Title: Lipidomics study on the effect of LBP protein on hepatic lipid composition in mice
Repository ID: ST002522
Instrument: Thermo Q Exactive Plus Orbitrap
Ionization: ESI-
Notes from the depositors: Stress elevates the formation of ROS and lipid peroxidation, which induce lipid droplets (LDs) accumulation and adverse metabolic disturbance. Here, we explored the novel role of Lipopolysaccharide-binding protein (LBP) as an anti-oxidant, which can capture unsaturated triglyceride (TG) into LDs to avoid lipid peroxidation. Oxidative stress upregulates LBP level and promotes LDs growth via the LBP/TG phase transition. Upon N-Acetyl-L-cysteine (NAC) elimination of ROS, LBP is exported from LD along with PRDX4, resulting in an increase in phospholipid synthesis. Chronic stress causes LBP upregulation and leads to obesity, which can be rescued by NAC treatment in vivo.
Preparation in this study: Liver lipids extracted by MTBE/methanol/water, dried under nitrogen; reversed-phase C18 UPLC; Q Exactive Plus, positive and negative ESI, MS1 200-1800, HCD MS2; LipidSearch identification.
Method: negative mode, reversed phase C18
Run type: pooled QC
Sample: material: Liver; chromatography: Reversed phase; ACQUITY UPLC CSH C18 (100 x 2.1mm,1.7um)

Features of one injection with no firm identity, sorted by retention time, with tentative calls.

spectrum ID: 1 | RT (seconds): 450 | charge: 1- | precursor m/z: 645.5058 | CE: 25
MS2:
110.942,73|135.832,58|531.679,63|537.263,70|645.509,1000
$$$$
Likely inorganic or metal-containing ion. Estimated probability 0.65.

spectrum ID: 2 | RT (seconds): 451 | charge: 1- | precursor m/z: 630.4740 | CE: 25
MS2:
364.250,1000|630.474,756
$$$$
Tentative formulas, best first: C35H68NO6S-, score 0.36.

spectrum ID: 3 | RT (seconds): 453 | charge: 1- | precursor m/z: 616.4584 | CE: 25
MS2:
80.964,367|229.275,67|241.215,80 C15H29O2-|296.255,110|308.258,263 C19H34NO2-|
310.274,162|322.236,90 C19H32NO3-|533.735,65|534.485,443 C34H64NO3-|616.457,1000 C34H66NO6S- (precursor)
$$$$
Tentatively CCCCCCCCCCCCC=CC(O)C(CS(=O)(=O)O)NC(=O)C(O)CCCCCCCCCCCCCCC or a related isomer (C34H67NO6S, [M-H]-). Estimated probability 0.51.
Structure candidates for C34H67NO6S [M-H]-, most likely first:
CCCCCCCCCCCCC=CC(O)C(CS(=O)(=O)O)NC(=O)C(O)CCCCCCCCCCCCCCC 10%
Flavocristamide A, CC(C)CCCCCCCCCC=CC(O)C(CS(=O)(=O)O)NC(=O)CC(O)CCCCCCCCCCCC(C)C 8%
CCCCCCCCCCCCCC=CC(O)C(CS(=O)(=O)O)NC(=O)C(O)CCCCCCCCCCCCCC 4%
CCCCCCCCCCCCCC=CC(O)C(CS(=O)(=O)O)NC(=O)C(O)CCCCCCCCCCCC(C)C (in silico) 3%
other 75%

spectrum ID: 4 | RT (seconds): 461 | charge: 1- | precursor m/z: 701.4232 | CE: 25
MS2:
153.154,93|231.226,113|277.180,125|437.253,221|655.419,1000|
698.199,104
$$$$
The ion is C40H61O10-.

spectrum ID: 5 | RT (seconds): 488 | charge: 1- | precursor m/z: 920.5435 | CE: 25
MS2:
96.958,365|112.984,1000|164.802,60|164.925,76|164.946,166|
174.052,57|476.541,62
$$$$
Ion formula probably C50H81NO12P-. The selected precursor is its M+2 isotope peak.

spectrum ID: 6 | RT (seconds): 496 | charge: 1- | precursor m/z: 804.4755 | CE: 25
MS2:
253.215,375 C16H29O2-|259.240,63 C19H31-|280.234,39|303.231,1000 C20H31O2-|450.260,77|
736.488,407 C41H71NO8P-|804.472,48 C42H72NNaO10P- (precursor)
$$$$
Probably PE 36:5, C41H72NO8P, as [M-H+HCOONa]-. Another ion of the same compound would help confirm this. Estimated probability 0.87.

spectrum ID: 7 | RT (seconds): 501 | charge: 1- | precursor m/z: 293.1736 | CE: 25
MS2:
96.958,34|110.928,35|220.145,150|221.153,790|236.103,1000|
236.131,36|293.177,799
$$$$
Tentative formulas, best first: C17H25O4-, score 0.75.

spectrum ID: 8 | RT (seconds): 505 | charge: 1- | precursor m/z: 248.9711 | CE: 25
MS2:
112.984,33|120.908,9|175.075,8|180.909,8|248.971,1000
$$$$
Likely inorganic or metal-containing ion. Estimated probability 0.65.

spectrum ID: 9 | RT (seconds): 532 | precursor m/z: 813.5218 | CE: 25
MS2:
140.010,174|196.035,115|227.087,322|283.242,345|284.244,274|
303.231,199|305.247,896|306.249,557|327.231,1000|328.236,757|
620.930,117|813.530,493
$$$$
Lipid PE 42:9 (C47H76NO8P, [M-H]-); chains and positions are not fixed. The selected precursor is its M+1 isotope peak. Estimated probability 0.92.

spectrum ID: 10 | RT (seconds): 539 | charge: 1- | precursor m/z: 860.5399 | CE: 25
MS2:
78.957,204|96.958,761|128.958,134|152.994,505 C3H6O5P-|255.232,101|
305.246,103 C20H33O2-|309.277,1000 C20H37O2-|327.231,231 C22H31O2-|445.270,615 C23H42O6P-|463.279,257 C23H44O7P-|
620.699,92|773.512,475|787.668,85|860.542,397 C48H79NO10P- (precursor)
$$$$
Likely formula C48H80NO10P ([M-H]-, ion C48H79NO10P-). Class: Glycerophospholipids. Estimated probability 0.88.

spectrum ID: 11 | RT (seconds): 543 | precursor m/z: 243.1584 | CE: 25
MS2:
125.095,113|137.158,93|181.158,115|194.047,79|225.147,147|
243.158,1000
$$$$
Likely formula C13H24O4 ([M-H]-, ion C13H23O4-).

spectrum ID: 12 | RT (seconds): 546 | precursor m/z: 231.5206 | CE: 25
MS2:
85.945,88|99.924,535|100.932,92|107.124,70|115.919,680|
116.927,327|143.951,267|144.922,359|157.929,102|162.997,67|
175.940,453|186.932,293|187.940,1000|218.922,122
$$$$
Likely inorganic or metal-containing ion. Estimated probability 0.80. The spectrum may be mixed.

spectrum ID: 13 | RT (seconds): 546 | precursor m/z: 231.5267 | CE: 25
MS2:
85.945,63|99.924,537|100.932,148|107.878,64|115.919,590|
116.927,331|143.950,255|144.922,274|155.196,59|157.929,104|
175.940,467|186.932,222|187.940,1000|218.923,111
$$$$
Likely inorganic or metal-containing ion. Estimated probability 0.65. The spectrum may be mixed.

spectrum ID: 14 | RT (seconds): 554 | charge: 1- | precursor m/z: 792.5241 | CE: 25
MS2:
168.042,48|255.231,341 C16H31O2-|259.240,36|279.231,1000 C18H31O2-|281.247,186 C18H33O2-|
303.231,399 C20H31O2-|480.305,41|742.533,379
$$$$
Ion formula probably C42H80ClNO8P-. Estimated probability 0.79.

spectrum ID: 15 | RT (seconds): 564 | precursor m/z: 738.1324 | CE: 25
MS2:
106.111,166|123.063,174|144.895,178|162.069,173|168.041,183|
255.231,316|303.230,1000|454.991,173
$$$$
Ion formula probably C27H32NO23-. The spectrum may be mixed.

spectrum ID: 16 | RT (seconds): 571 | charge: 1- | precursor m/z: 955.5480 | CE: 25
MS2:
152.994,57|223.000,39|241.010,153|283.264,149|305.248,157|
419.256,121 C28H35O3-|581.308,84|887.561,1000 C47H84O13P-|887.756,64
$$$$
Probably PI 38:3, C47H85O13P, as [M-H+HCOONa]-. Another ion of the same compound would help confirm this. Estimated probability 0.70.

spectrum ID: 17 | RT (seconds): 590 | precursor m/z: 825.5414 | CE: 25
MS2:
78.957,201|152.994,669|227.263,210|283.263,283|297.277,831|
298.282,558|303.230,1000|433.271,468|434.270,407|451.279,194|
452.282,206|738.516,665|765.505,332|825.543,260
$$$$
The ion is C45H79NO10P-. The selected precursor is its M+1 isotope peak. Estimated probability 0.97.

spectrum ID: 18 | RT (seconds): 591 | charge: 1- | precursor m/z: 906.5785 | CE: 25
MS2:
96.959,205|112.984,1000 C2H2NaO4-|189.981,74|205.927,82|327.232,151|
328.233,89|612.182,78
$$$$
Ion formula probably C48H86NNaO11P-. Another ion of the same compound would help confirm this. Estimated probability 0.61.

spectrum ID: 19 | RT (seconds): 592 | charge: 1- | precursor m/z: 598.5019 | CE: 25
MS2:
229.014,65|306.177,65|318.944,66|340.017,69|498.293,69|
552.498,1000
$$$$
The ion is C35H68NO6-.

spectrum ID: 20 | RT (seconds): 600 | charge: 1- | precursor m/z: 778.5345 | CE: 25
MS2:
255.231,1000 C16H31O2-|295.262,73 C19H35O2-|303.231,185 C20H31O2-|329.246,57 C22H33O2-|480.307,49 C23H47NO7P-|
718.535,350|778.534,59 C44H77NO8P- (precursor)
$$$$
Likely formula C44H78NO8P ([M-H]-, ion C44H77NO8P-). Estimated probability 0.93.
Structure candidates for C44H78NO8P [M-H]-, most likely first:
PE-NMe(16:0/22:5(4Z,7Z,10Z,13Z,16Z)), CCCCCC=CCC=CCC=CCC=CCC=CCCC(=O)OC(COC(=O)CCCCCCCCCCCCCCC)COP(=O)(O)OCCNC 11%
PE-NMe(22:5(4Z,7Z,10Z,13Z,16Z)/16:0), CCCCCC=CCC=CCC=CCC=CCC=CCCC(=O)OCC(COP(=O)(O)OCCNC)OC(=O)CCCCCCCCCCCCCCC 7%
other 82%

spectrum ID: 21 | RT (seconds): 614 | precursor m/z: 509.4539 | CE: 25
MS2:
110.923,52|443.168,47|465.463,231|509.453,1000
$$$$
Likely formula C32H62O4 ([M-H]-, ion C32H61O4-).

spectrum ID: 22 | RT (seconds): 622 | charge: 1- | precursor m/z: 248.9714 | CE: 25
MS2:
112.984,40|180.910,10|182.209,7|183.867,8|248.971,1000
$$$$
Likely inorganic or metal-containing ion. Estimated probability 0.65.

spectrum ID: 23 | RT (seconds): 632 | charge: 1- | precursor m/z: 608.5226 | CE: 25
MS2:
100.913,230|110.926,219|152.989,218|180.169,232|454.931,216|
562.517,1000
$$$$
Ion formula probably C37H70NO5-. Some main peaks are unassigned, so the spectrum may be mixed.

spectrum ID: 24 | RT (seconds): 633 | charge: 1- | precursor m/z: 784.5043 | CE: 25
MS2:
253.215,96 C16H29O2-|255.231,385 C16H31O2-|281.211,39|281.247,1000 C18H33O2-|452.274,46 C21H43NO7P-|
716.519,502 C39H75NO8P-
$$$$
Ion formula probably C40H76NNaO10P-. Another ion of the same compound would help confirm this. Estimated probability 0.51.

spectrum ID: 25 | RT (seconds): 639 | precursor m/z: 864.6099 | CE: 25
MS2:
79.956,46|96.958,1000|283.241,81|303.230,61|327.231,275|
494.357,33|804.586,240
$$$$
The ion is C49H87NO9P-. A better scan would help confirm this. Some main peaks are unassigned, so the spectrum may be mixed.

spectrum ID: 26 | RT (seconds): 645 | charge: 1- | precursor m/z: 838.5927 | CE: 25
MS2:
152.994,43 C3H6O5P-|259.241,73 C19H31-|283.263,96 C18H35O2-|303.231,1000 C20H31O2-|303.270,47|
311.294,53 C20H39O2-|419.257,32|447.285,36|474.337,51|492.344,140|
751.519,70|778.570,346 C45H81NO7P-
$$$$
Likely formula C46H84NO7P ([M+HCOO]-, ion C47H85NO9P-). Estimated probability 0.91.

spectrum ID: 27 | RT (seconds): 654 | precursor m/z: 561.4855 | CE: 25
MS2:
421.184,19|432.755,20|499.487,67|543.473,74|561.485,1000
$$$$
The ion is C36H65O4-.

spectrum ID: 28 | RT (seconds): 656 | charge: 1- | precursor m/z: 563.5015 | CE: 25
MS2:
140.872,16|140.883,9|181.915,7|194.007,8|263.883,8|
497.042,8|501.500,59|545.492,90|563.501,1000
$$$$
The ion is C36H67O4-. A better scan would help confirm this.

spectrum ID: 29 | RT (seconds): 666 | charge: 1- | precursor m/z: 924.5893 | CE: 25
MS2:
112.984,1000 C2H2NaO4-|301.550,169|305.245,60
$$$$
Ion formula probably C48H88NNaO12P-. Another ion of the same compound would help confirm this. Estimated probability 0.65.
